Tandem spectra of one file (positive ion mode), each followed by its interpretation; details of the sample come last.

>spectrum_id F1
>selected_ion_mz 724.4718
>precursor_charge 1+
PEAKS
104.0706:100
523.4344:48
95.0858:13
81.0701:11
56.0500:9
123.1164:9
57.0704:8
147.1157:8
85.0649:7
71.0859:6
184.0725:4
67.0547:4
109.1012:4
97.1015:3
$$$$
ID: Small ions: 104.0706 C4H10NO2+, 95.0858 C7H11+, 85.0649 C5H9O+, 81.0701 C6H9+, 71.0859 C5H11+, 57.0704 C4H9+, 56.0500 C3H6N+. Ranked ion formulas (unconfirmed): C36H71NO11P+ (92% of fragment height). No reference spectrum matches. Elutes at 1573 s.

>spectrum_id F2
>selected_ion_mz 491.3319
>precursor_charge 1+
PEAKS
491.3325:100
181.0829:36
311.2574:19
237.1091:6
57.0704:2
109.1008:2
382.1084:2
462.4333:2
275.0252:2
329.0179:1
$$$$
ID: Ion formula probably C27H48NaO6+. Elutes at 1575 s.
Annotated peaks: 491.3325 C27H48NaO6+ (precursor); 311.2574 C19H35O3+ loss of C8H13NaO3; 237.1091 C11H18NaO4+; 181.0829 C8H14NaO3+; 109.1008 C8H13+; 57.0704 C4H9+

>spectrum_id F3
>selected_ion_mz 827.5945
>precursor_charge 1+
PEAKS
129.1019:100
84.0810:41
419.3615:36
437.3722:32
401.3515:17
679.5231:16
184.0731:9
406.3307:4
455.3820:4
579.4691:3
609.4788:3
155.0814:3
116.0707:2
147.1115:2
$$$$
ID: Small ions: 129.1019 C6H13N2O+, 84.0810 C5H10N+. Commonly read as 84.0810 (lysine or pipecolate immonium), though other structures fit. No formula scored well. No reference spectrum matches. Elutes at 1575 s.

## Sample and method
Species: Roseibacterium elongatum
Instrument: Q Exactive Plus
Preparation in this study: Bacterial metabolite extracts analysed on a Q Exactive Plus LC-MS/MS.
Setting: Wadden Sea isolate
Material: bacterial metabolite extract
Title: microbeMASST submission MPI Bremen
MassIVE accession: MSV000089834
